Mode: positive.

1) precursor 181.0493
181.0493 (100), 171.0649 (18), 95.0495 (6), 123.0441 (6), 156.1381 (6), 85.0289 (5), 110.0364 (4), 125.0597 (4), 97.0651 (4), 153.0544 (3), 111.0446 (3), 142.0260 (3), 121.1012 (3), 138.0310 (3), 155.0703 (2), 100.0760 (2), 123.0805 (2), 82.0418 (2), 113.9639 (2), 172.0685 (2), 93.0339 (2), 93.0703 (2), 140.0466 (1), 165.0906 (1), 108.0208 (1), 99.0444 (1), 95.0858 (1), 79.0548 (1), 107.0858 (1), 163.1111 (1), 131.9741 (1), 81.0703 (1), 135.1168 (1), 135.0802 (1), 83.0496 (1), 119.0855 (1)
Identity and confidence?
Tentatively Syringic acid, COc1cc(C(=O)O)cc(OC)c1O (C9H10O5, [M+H-H2O]+). RT 2.9 min.
Candidates for C9H10O5 [M+H-H2O]+, with the chance of each: Syringic acid, COc1cc(C(=O)O)cc(OC)c1O (0.56); 3-Hydroxy-4,5-dimethoxybenzoic acid, COc1cc(C(=O)O)cc(O)c1OC (0.04); none of these (0.40)
Peak formulas, by exact mass: m/z 181.0493 C9H9O4+ precursor; m/z 153.0544 C8H9O3+ (CO lost); m/z 142.0260 C6H6O4+•; m/z 138.0310 C7H6O3+•; m/z 125.0597 C7H9O2+ (C2O2 lost); m/z 123.0441 C7H7O2+ (C2H2O2 lost); m/z 111.0446 C6H7O2+ (C3H2O2 lost); m/z 110.0364 C6H6O2+•; m/z 99.0444 C5H7O2+ (C4H2O2 lost); m/z 97.0651 C6H9O+ (C3O3 lost); m/z 95.0495 C6H7O+ (C3H2O3 lost); m/z 93.0703 C7H9+ (C2O4 lost); m/z 93.0339 C6H5O+ (C3H4O3 lost); m/z 85.0289 C4H5O2+ (C5H4O2 lost); m/z 83.0496 C5H7O+ (C4H2O3 lost); m/z 81.0703 C6H9+ (C3O4 lost); m/z 79.0548 C6H7+

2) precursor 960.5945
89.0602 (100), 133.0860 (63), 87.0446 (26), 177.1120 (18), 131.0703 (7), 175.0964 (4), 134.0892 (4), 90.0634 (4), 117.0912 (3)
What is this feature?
[M+NH4]+ of C42H86O22, probably OCCOCCOCCOCCOCCOCCOCCOCCOCCOCCOCCOCCOCCOCCOCCOCCOCCOCCOCCOCCOCCO. Class: Organooxygen compounds. RT 2.9 min.
Candidates for C42H86O22 [M+NH4]+, with the chance of each: OCCOCCOCCOCCOCCOCCOCCOCCOCCOCCOCCOCCOCCOCCOCCOCCOCCOCCOCCOCCOCCO (0.77); none of these (0.23)
Peak formulas, by exact mass: m/z 177.1120 C8H17O4+; m/z 175.0964 C8H15O4+; m/z 131.0703 C6H11O3+; m/z 89.0602 C4H9O2+; m/z 87.0446 C4H7O2+

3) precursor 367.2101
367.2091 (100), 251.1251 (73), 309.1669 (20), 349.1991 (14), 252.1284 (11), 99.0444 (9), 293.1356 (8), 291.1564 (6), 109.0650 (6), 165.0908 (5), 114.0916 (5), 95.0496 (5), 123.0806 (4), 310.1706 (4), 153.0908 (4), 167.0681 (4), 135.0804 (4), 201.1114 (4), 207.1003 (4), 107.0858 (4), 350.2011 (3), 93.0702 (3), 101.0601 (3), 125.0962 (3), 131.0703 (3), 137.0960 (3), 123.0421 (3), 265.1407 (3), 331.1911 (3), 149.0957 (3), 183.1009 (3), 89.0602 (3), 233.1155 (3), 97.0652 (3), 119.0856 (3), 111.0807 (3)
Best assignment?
Reads as magnesium adduct ion (MgC16H36O5Cl+). RT 3.0 min.

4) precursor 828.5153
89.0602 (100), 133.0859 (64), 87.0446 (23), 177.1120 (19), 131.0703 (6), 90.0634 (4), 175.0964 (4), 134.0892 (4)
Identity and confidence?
[M+NH4]+ of C36H74O19, probably OCCOCCOCCOCCOCCOCCOCCOCCOCCOCCOCCOCCOCCOCCOCCOCCOCCOCCO. Class: Organooxygen compounds. RT 2.8 min.
Candidates for C36H74O19 [M+NH4]+, with the chance of each: OCCOCCOCCOCCOCCOCCOCCOCCOCCOCCOCCOCCOCCOCCOCCOCCOCCOCCO (0.70); none of these (0.30)
Peak formulas, by exact mass: m/z 177.1120 C8H17O4+; m/z 175.0964 C8H15O4+; m/z 131.0703 C6H11O3+; m/z 89.0602 C4H9O2+; m/z 87.0446 C4H7O2+

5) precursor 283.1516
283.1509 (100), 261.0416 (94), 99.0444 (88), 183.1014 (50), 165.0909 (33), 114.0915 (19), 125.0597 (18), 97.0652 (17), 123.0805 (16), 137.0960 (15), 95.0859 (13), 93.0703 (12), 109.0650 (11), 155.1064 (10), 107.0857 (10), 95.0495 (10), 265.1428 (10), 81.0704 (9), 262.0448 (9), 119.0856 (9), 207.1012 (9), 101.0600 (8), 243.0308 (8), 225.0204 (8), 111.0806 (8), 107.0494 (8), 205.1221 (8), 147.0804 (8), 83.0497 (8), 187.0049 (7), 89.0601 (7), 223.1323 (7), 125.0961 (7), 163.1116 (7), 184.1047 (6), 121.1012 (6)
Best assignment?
Best ion formula, uncertain: C13H24NaO5+. The call may need more than this one scan. RT 2.8 min.
Peak formulas, by exact mass: m/z 283.1509 C13H24NaO5+ precursor; m/z 223.1323 C13H19O3+ (H5NaO2 lost); m/z 205.1221 C13H17O2+ (H7NaO3 lost); m/z 183.1014 C10H15O3+; m/z 165.0909 C10H13O2+; m/z 163.1116 C11H15O+; m/z 155.1064 C9H15O2+; m/z 147.0804 C10H11O+; m/z 137.0960 C9H13O+; m/z 125.0961 C8H13O+; m/z 125.0597 C7H9O2+; m/z 123.0805 C8H11O+; m/z 121.1012 C9H13+; m/z 119.0856 C9H11+; m/z 111.0806 C7H11O+; m/z 109.0650 C7H9O+; m/z 107.0857 C8H11+; m/z 107.0494 C7H7O+; m/z 101.0600 C5H9O2+; m/z 99.0444 C5H7O2+; m/z 97.0652 C6H9O+; m/z 95.0859 C7H11+; m/z 95.0495 C6H7O+; m/z 93.0703 C7H9+; m/z 89.0601 C4H9O2+; m/z 83.0497 C5H7O+; m/z 81.0704 C6H9+

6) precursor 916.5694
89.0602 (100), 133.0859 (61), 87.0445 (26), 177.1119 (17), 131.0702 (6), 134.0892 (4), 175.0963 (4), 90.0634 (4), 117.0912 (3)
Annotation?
[M+NH4]+ of C40H82O21, probably OCCOCCOCCOCCOCCOCCOCCOCCOCCOCCOCCOCCOCCOCCOCCOCCOCCOCCOCCOCCO. Class: Organooxygen compounds. RT 2.9 min.
Candidates for C40H82O21 [M+NH4]+, with the chance of each: OCCOCCOCCOCCOCCOCCOCCOCCOCCOCCOCCOCCOCCOCCOCCOCCOCCOCCOCCOCCO (0.77); none of these (0.23)
Peak formulas, by exact mass: m/z 177.1119 C8H17O4+; m/z 175.0963 C8H15O4+; m/z 131.0702 C6H11O3+; m/z 89.0602 C4H9O2+; m/z 87.0445 C4H7O2+

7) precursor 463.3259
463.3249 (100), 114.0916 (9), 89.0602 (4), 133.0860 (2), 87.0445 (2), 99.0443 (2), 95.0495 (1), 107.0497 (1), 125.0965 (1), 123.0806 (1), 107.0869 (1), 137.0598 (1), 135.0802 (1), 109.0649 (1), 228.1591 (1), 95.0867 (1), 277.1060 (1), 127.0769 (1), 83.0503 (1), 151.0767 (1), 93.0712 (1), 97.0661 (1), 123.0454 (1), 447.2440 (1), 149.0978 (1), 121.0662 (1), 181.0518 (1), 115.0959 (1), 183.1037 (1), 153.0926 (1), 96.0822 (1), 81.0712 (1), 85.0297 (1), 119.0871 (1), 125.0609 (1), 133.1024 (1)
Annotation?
Best ion formula, uncertain: C24H47O8+. RT 2.8 min.
Peak formulas, by exact mass: m/z 463.3249 C24H47O8+ precursor; m/z 137.0598 C8H9O2+; m/z 135.0802 C9H11O+; m/z 125.0965 C8H13O+; m/z 123.0806 C8H11O+; m/z 109.0649 C7H9O+; m/z 107.0497 C7H7O+; m/z 99.0443 C5H7O2+; m/z 95.0495 C6H7O+; m/z 89.0602 C4H9O2+; m/z 87.0445 C4H7O2+

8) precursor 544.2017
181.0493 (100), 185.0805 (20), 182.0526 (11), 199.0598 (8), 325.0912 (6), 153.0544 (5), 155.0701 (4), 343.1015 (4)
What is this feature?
Tentatively COc1cc(C(=O)OCC2OC(Oc3cc(OC)c(OC)c(OC)c3)C(O)C(O)C2O)cc(OC)c1O or a related isomer (C24H30O13, [M+NH4]+). Class: Tannins. RT 2.9 min.
Candidates for C24H30O13 [M+NH4]+, with the chance of each: COc1cc(C(=O)OCC2OC(Oc3cc(OC)c(OC)c(OC)c3)C(O)C(O)C2O)cc(OC)c1O (0.38); none of these (0.62)
Peak formulas, by exact mass: m/z 343.1015 C15H19O9+; m/z 325.0912 C15H17O8+; m/z 199.0598 C9H11O5+; m/z 185.0805 C9H13O4+; m/z 181.0493 C9H9O4+; m/z 155.0701 C8H11O3+; m/z 153.0544 C8H9O3+

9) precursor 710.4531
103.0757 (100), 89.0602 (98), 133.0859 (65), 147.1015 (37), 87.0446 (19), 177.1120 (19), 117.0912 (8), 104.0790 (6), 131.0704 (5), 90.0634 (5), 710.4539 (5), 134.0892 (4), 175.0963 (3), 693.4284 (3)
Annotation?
Tentatively COCCOCCOCCOCCOCCOCCOCCOCCOCCOCCOCCOCCOCCOCCOCCO (C31H64O16, [M+NH4]+). Class: Organooxygen compounds. RT 2.8 min.
Candidates for C31H64O16 [M+NH4]+, with the chance of each: COCCOCCOCCOCCOCCOCCOCCOCCOCCOCCOCCOCCOCCOCCOCCO (0.62); none of these (0.38)
Peak formulas, by exact mass: m/z 710.4539 C31H68NO16+ precursor; m/z 177.1120 C8H17O4+; m/z 147.1015 C7H15O3+; m/z 131.0704 C6H11O3+; m/z 117.0912 C6H13O2+; m/z 103.0757 C5H11O2+; m/z 89.0602 C4H9O2+; m/z 87.0446 C4H7O2+

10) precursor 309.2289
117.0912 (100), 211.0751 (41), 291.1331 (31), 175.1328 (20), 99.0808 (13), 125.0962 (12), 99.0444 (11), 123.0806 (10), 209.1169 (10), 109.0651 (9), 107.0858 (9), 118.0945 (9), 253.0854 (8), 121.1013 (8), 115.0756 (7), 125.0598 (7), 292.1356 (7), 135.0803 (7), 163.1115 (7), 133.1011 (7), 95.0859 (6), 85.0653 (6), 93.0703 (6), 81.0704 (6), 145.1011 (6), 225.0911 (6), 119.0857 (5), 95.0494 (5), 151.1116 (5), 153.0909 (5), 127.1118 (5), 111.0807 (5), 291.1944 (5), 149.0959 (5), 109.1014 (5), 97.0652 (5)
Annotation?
Fragments with one fitting formula: 145.1011 C11H13+, 121.1013 C9H13+, 119.0857 C9H11+, 117.0912 C6H13O2+, 109.0651 C7H9O+, 107.0858 C8H11+, 99.0808 C6H11O+, 99.0444 C5H7O2+, 95.0859 C7H11+, 95.0494 C6H7O+, 93.0703 C7H9+, 85.0653 C5H9O+, 81.0704 C6H9+. RT 2.9 min.

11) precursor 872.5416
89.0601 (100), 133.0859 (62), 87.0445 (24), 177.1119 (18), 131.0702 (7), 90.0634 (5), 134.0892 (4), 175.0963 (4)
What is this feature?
[M+NH4]+ of C38H78O20, probably OCCOCCOCCOCCOCCOCCOCCOCCOCCOCCOCCOCCOCCOCCOCCOCCOCCOCCOCCO. Class: Organooxygen compounds. RT 2.8 min.
Candidates for C38H78O20 [M+NH4]+, with the chance of each: OCCOCCOCCOCCOCCOCCOCCOCCOCCOCCOCCOCCOCCOCCOCCOCCOCCOCCOCCO (0.73); none of these (0.27)
Peak formulas, by exact mass: m/z 177.1119 C8H17O4+; m/z 131.0702 C6H11O3+; m/z 89.0601 C4H9O2+; m/z 87.0445 C4H7O2+

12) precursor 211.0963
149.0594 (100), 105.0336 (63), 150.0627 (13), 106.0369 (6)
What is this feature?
[M+H]+ of C11H14O4, probably 2-(2-Hydroxyethoxy)ethyl benzoate, O=C(OCCOCCO)c1ccccc1. Class: Benzene and substituted derivatives. RT 2.9 min.
Candidates for C11H14O4 [M+H]+, with the chance of each: 2-(2-Hydroxyethoxy)ethyl benzoate, O=C(OCCOCCO)c1ccccc1 (0.76); none of these (0.24)
Peak formulas, by exact mass: m/z 149.0594 C9H9O2+ (C2H6O2 lost); m/z 105.0336 C7H5O+ benzoyl

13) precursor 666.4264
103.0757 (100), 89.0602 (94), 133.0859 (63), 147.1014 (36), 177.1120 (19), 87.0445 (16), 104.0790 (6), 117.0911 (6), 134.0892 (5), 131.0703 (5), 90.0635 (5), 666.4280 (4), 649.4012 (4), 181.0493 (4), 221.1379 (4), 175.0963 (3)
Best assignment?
[M+NH4]+ of C29H60O15, probably COCCOCCOCCOCCOCCOCCOCCOCCOCCOCCOCCOCCOCCOCCO. Class: Organooxygen compounds. RT 2.8 min.
Candidates for C29H60O15 [M+NH4]+, with the chance of each: COCCOCCOCCOCCOCCOCCOCCOCCOCCOCCOCCOCCOCCOCCO (0.72); none of these (0.28)
Peak formulas, by exact mass: m/z 666.4280 C29H64NO15+ precursor; m/z 177.1120 C8H17O4+; m/z 147.1014 C7H15O3+; m/z 131.0703 C6H11O3+; m/z 117.0911 C6H13O2+; m/z 103.0757 C5H11O2+; m/z 89.0602 C4H9O2+; m/z 87.0445 C4H7O2+

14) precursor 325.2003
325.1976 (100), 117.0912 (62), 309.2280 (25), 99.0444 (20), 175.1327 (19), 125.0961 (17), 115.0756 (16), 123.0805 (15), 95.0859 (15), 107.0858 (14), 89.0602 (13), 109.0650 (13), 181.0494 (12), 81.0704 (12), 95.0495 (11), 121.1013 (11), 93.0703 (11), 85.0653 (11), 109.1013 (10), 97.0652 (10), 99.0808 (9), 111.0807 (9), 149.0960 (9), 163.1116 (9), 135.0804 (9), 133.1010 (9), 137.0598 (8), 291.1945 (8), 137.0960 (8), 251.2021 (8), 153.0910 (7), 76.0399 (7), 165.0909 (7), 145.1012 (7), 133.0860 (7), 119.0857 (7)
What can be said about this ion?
Fragments with one fitting formula: 149.0960 C10H13O+, 145.1012 C11H13+, 137.0960 C9H13O+, 135.0804 C9H11O+, 125.0961 C8H13O+, 123.0805 C8H11O+, 121.1013 C9H13+, 119.0857 C9H11+, 117.0912 C6H13O2+, 115.0756 C6H11O2+, 111.0807 C7H11O+, 109.1013 C8H13+, 109.0650 C7H9O+, 107.0858 C8H11+, 99.0808 C6H11O+, 99.0444 C5H7O2+, 97.0652 C6H9O+, 95.0859 C7H11+, 95.0495 C6H7O+, 93.0703 C7H9+, 89.0602 C4H9O2+, 85.0653 C5H9O+, 81.0704 C6H9+, 76.0399 C2H6NO2+. Often a marker: 89.0602 (polyethylene glycol unit); isomers are possible. RT 2.9 min.

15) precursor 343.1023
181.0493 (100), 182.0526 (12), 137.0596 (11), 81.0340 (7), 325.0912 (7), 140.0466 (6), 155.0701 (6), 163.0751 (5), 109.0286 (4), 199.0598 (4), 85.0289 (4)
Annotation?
Tentatively COc1cc(C(=O)OCC2OC(O)C(O)C(O)C2O)cc(OC)c1O or a related isomer (C15H20O10, [M+H-H2O]+). Class: Tannins. RT 2.9 min.
Candidates for C15H20O10 [M+H-H2O]+, with the chance of each: COc1cc(C(=O)OCC2OC(O)C(O)C(O)C2O)cc(OC)c1O (0.58); Benzoic acid + 1O, 2MeO, O-Hex, COc1cc(C(=O)OC2OC(CO)C(O)C(O)C2O)cc(OC)c1O (0.05); none of these (0.37)
Peak formulas, by exact mass: m/z 325.0912 C15H17O8+ (H2O lost); m/z 181.0493 C9H9O4+; m/z 163.0751 C10H11O2+; m/z 155.0701 C8H11O3+; m/z 137.0596 C8H9O2+; m/z 81.0340 C5H5O+

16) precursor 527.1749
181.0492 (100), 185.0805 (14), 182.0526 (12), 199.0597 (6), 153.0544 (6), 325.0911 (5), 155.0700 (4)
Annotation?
Tentatively COc1cc(C(=O)OCC2OC(Oc3cc(OC)c(OC)c(OC)c3)C(O)C(O)C2O)cc(OC)c1O or a related isomer (C24H30O13, [M+H]+). Class: Tannins. RT 2.9 min.
Candidates for C24H30O13 [M+H]+, with the chance of each: COc1cc(C(=O)OCC2OC(Oc3cc(OC)c(OC)c(OC)c3)C(O)C(O)C2O)cc(OC)c1O (0.12); COc1cc(OC)c(OC2OC(COC(=O)c3cc(OC)c(O)c(OC)c3)C(O)C(O)C2O)c(OC)c1 (in silico) (0.04); none of these (0.84)
Peak formulas, by exact mass: m/z 325.0911 C15H17O8+; m/z 199.0597 C9H11O5+; m/z 185.0805 C9H13O4+; m/z 181.0492 C9H9O4+; m/z 155.0700 C8H11O3+; m/z 153.0544 C8H9O3+

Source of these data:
Listed for the study as a whole: Homo sapiens, environmental samples
MS platform: Orbitrap (Q-Exactive)
Preparation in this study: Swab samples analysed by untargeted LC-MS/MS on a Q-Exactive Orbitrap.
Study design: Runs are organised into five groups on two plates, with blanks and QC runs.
Material: swab
